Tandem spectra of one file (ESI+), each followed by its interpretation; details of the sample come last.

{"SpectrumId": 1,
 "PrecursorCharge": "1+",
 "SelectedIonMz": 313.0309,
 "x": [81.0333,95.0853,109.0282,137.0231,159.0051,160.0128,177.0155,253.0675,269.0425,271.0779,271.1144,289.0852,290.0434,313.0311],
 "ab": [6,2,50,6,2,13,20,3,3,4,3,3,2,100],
 "assignment": ["C5H5O+","","C6H5O2+","C7H5O3+","C7H4NaO3+","C7H5NaO3+•","C7H6NaO4+","","C13H10NaO5+ loss of CO2","","","","","C14H10NaO7+ (precursor)"]}
C14H10NaO7+; most likely C14H10O7 as [M+Na]+. No structure assigned. RT = 0.7 min

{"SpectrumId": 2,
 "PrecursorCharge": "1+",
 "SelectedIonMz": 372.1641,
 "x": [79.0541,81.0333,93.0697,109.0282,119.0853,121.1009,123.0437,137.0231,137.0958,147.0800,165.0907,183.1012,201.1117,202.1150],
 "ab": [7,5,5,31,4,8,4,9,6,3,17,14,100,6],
 "assignment": ["C6H7+","C5H5O+","C7H9+","C6H5O2+","C9H11+","","C7H7O2+","C7H5O3+","C9H13O+","","C10H13O2+","C10H15O3+","C10H17O4+",""]}
C17H26NO8+; most likely C17H22O8 as [M+NH4]+. No structure assigned. RT = 0.7 min

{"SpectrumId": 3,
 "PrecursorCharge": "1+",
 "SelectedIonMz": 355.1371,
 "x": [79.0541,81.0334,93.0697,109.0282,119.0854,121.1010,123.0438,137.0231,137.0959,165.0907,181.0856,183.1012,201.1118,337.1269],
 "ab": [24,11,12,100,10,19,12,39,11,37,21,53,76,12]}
Tentative formulas, best first: C17H23O8+ 0.81. Top candidate: [M+H]+ of C17H22O8. Assuming C17H23O8+: peaks explained: 337.1269 C17H21O7+, 201.1118 C10H17O4+, 183.1012 C10H15O3+, 181.0856 C10H13O3+, 165.0907 C10H13O2+, 137.0959 C9H13O+, 137.0231 C7H5O3+, 123.0438 C7H7O2+, 119.0854 C9H11+, 109.0282 C6H5O2+, 93.0697 C7H9+, 81.0334 C5H5O+, 79.0541 C6H7+. Precursor loses H2O to 337.1269. RT = 0.7 min

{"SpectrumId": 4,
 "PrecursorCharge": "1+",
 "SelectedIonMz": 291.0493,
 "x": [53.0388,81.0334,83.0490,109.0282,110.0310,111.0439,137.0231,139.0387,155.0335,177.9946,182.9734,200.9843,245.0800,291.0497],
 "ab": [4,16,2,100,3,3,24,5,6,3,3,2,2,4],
 "assignment": ["C4H5+","C5H5O+","","C6H5O2+","","","C7H5O3+","C7H7O3+","C7H7O4+","","","","","C14H11O7+ (precursor)"]}
C14H11O7+; most likely C14H10O7 as [M+H]+. No structure assigned. RT = 0.7 min

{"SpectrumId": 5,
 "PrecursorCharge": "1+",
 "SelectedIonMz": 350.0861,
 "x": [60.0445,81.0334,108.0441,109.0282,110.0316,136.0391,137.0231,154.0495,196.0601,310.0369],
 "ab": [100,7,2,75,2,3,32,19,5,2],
 "assignment": ["C2H6NO+","C5H5O+","","C6H5O2+","","","C7H5O3+","C7H8NO3+","C9H10NO4+",""]}
Best ion formula, uncertain: C16H16NO8+. RT = 0.7 min

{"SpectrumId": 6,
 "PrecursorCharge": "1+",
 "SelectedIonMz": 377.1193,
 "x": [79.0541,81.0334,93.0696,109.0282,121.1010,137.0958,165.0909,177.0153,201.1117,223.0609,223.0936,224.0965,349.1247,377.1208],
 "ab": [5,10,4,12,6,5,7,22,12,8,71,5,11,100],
 "assignment": ["C6H7+","C5H5O+","C7H9+","C6H5O2+","","C9H13O+","C10H13O2+","C7H6NaO4+","C10H17O4+","","C10H16NaO4+","","C16H22NaO7+ loss of CO","C17H22NaO8+ (precursor)"]}
Best ion formula, uncertain: C17H22NaO8+. This ion alone may not settle the call. RT = 0.7 min

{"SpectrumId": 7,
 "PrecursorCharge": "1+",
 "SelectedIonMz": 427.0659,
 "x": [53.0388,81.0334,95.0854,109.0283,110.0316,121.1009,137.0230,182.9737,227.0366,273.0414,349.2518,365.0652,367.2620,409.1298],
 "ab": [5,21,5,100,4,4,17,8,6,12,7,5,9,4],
 "assignment": ["C4H5+","C5H5O+","","C6H5O2+","","","C7H5O3+","","","","","C20H13O7+ loss of CH2O3","",""]}
Best ion formula, uncertain: C21H15O10+. RT = 0.7 min

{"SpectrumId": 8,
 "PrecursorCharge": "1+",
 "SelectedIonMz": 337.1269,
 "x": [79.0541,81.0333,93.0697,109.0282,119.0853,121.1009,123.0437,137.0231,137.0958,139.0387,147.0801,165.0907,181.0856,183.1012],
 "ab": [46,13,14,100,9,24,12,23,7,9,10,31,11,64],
 "assignment": ["C6H7+","C5H5O+","C7H9+","C6H5O2+","C9H11+","","C7H7O2+","C7H5O3+","C9H13O+","C7H7O3+","C10H11O+","C10H13O2+","C10H13O3+","C10H15O3+"]}
Best ion formula, uncertain: C17H21O7+. RT = 0.7 min

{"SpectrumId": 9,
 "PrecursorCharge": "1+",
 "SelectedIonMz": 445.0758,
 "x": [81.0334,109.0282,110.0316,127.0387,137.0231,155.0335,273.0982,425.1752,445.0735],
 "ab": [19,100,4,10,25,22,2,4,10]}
By mass alone: 155.0335 C7H7O4+, 127.0387 C6H7O3+, 109.0282 C6H5O2+, 81.0334 C5H5O+. RT = 0.7 min

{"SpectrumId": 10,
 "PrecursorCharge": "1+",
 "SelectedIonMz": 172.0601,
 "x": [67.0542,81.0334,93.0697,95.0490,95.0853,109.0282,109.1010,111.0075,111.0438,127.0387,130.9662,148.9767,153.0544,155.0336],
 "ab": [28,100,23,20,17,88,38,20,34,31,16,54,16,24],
 "assignment": ["C5H7+","C5H5O+ loss of C2H5NO3","","C6H7O+ loss of CH3NO3","","C6H5O2+ loss of CH5NO2","","C5H3O3+ loss of C2H7NO","C6H7O2+ loss of CH3NO2","C6H7O3+ loss of CH3NO","","","","C7H7O4+ loss of NH3"]}
C7H10NO4+; most likely C7H6O4 as [M+NH4]+. No structure assigned. RT = 0.8 min

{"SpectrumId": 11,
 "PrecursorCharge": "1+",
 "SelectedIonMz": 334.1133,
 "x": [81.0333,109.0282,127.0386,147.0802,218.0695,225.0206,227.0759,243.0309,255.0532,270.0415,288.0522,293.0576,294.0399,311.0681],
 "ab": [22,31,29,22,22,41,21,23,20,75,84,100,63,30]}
By mass alone: 127.0386 C6H7O3+, 109.0282 C6H5O2+, 81.0333 C5H5O+. RT = 0.8 min

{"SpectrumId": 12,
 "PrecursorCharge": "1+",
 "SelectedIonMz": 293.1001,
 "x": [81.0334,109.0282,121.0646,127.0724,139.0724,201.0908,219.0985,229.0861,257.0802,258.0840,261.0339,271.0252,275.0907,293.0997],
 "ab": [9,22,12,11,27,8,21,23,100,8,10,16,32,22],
 "assignment": ["C5H5O+","C6H5O2+","C8H9O+","","","C13H13O2+ loss of C2H4O4","","C14H13O3+ loss of CH2O2 + H2O","C15H13O4+ loss of 2 H2O","","","","C15H15O5+ loss of H2O","C15H17O6+ (precursor)"]}
[M+H]+ of C15H16O6; a weak lead is Altenuene, COc1cc(O)c2c(c1)C1=CC(O)C(O)CC1(C)OC2=O or something close to it. RT = 0.9 min.
Structure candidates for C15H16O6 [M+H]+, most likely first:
- Altenuene, COc1cc(O)c2c(c1)C1=CC(O)C(O)CC1(C)OC2=O, p=48%
- none of these, p=52%

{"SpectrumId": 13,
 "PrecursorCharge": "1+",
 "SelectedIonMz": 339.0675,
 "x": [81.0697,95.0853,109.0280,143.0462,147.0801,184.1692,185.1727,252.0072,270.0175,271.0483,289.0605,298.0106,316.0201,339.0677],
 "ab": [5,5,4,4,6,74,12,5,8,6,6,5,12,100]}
By mass alone: 109.0280 C6H5O2+, 95.0853 C7H11+, 81.0697 C6H9+. RT = 0.9 min

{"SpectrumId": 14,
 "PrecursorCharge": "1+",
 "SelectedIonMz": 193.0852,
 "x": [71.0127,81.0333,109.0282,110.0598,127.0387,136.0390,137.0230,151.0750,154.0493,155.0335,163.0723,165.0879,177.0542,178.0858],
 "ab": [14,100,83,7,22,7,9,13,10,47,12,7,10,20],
 "assignment": ["C3H3O2+","C5H5O+","C6H5O2+ loss of C5H8O","","C6H7O3+ loss of C5H6","","C7H5O3+ loss of C4H8","C9H11O2+ loss of C2H2O","","","","","C10H9O3+ loss of CH4",""]}
C11H13O3+; most likely C11H12O3 as [M+H]+. No structure assigned. RT = 0.9 min

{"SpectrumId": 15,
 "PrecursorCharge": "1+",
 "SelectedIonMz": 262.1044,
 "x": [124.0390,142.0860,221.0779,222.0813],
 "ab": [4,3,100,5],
 "assignment": ["","","C10H14NaO4+ loss of C2H3N",""]}
C12H17NNaO4+; most likely C12H17NO4 as [M+Na]+. No structure assigned. This ion alone may not settle the call. RT = 0.9 min

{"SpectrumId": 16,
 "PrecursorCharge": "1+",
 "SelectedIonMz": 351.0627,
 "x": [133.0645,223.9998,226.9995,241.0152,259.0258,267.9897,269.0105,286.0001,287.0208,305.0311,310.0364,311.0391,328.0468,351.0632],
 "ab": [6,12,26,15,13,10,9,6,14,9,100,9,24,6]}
Probably not a sample metabolite as such: iron adduct ion, FeC14H19N2O5+. RT = 1.0 min

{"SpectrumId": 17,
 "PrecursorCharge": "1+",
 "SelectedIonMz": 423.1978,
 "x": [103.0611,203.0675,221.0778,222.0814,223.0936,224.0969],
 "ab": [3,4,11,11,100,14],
 "assignment": ["","","C10H14NaO4+","","C10H16NaO4+",""]}
Best ion formula, uncertain: C20H32NaO8+. RT = 1.0 min

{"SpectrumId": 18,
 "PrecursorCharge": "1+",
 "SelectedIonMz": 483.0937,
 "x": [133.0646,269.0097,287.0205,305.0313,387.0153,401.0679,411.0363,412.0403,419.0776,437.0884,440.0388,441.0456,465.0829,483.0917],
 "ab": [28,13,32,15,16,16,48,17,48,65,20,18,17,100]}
Tentative formulas, best first: C20H20N4NaO7S+ 0.16. Precursor loses H2O to 465.0829, CH2O2 to 437.0884, CH2O2 + H2O to 419.0776. RT = 1.0 min

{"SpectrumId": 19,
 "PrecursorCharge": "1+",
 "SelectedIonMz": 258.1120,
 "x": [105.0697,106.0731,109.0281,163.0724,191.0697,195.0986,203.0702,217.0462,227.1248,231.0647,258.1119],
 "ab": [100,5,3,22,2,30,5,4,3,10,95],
 "assignment": ["C8H9+","","","","","","C12H11O3+ loss of C3H5N","","","","C15H16NO3+ (precursor)"]}
Best ion formula, uncertain: C15H16NO3+. This spectrum alone may not be enough to confirm it. RT = 1.0 min

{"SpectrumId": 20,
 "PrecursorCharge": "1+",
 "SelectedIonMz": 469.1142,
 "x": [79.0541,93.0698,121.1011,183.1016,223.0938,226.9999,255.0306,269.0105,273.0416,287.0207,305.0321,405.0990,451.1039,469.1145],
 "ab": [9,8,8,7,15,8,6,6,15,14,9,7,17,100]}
Precursor loses H2O to 451.1039, CH2O2 + H2O to 405.0990. By mass alone: 93.0698 C7H9+, 79.0541 C6H7+. RT = 1.1 min

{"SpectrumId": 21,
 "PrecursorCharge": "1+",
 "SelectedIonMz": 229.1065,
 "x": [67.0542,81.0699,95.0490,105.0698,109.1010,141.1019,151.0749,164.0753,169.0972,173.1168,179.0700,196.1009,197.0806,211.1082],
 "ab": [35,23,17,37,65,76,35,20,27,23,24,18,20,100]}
Precursor loses CH4O to 197.0806, C6H10O5 to 67.0542. By mass alone: 173.1168 C9H17O3+, 169.0972 C8H13N2O2+, 109.1010 C8H13+, 105.0698 C8H9+, 95.0490 C6H7O+, 81.0699 C6H9+, 67.0542 C5H7+. RT = 1.1 min

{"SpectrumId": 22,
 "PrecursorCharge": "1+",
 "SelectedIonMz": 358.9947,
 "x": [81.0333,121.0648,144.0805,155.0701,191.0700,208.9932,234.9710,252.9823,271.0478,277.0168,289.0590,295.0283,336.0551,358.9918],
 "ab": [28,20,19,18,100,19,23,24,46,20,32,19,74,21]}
By mass alone: 155.0701 C8H11O3+, 144.0805 C10H10N+, 121.0648 C8H9O+, 81.0333 C5H5O+. RT = 1.1 min

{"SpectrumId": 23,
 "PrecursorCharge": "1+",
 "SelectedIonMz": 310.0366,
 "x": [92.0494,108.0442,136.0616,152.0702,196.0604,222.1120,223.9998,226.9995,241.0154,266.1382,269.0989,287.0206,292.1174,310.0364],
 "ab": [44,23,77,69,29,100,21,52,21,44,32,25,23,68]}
Probably not a sample metabolite as such: iron adduct ion, FeC12H16NO5+. A better scan would help confirm this. RT = 1.1 min

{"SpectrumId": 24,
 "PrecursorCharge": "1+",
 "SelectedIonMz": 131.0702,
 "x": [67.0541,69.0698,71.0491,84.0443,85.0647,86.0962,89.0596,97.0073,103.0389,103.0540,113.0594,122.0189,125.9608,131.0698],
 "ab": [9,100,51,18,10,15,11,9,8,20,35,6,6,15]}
Precursor loses H2O to 113.0594, C2H2O to 89.0596, C2H4O2 to 71.0491. By mass alone: 113.0594 C6H9O2+, 103.0389 C4H7O3+, 89.0596 C4H9O2+, 85.0647 C5H9O+, 84.0443 C4H6NO+, 71.0491 C4H7O+, 69.0698 C5H9+, 67.0541 C5H7+. RT = 1.1 min

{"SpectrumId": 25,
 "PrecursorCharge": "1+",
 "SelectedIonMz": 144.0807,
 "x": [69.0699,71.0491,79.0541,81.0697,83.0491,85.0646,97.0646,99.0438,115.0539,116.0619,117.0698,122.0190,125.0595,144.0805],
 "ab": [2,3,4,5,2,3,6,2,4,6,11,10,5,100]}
Best ion formula, uncertain: C10H10N+. RT = 1.1 min

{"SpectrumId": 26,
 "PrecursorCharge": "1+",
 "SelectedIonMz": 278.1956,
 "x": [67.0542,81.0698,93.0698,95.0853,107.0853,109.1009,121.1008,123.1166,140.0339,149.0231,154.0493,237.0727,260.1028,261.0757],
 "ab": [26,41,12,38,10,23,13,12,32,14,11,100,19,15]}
Best ion formula, uncertain: C13H28NO5+. This ion alone may not settle the call. RT = 1.4 min

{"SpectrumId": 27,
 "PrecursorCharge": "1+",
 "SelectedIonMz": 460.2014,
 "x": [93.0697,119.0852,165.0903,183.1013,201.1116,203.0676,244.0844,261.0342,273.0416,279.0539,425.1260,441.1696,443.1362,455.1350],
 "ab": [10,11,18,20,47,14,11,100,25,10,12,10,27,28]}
By mass alone: 119.0852 C9H11+, 93.0697 C7H9+. RT = 1.4 min

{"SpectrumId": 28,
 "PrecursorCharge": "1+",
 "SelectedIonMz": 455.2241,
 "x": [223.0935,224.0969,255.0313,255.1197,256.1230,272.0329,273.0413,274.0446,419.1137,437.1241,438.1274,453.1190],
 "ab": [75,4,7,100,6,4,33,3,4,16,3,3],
 "assignment": ["C10H16NaO4+","","","C11H20NaO5+","","","","","","","",""]}
Best ion formula, uncertain: C21H36NaO9+. RT = 1.4 min

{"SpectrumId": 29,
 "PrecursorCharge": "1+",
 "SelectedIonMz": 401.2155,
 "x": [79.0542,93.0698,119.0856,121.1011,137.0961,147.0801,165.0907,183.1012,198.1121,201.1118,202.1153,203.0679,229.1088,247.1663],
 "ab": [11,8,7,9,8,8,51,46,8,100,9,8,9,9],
 "assignment": ["C6H7+","C7H9+","C9H11+","","C9H13O+","C10H11O+","C10H13O2+","C10H15O3+","","C10H17O4+","","","",""]}
Best ion formula, uncertain: C20H33O8+. RT = 1.4 min

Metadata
Sample origin: Alternaria
Mass spectrometer: Q Exactive
Sample: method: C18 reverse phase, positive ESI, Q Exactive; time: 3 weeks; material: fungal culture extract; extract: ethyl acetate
Study: Chemical and Genetic Fungal Diversity
Accession: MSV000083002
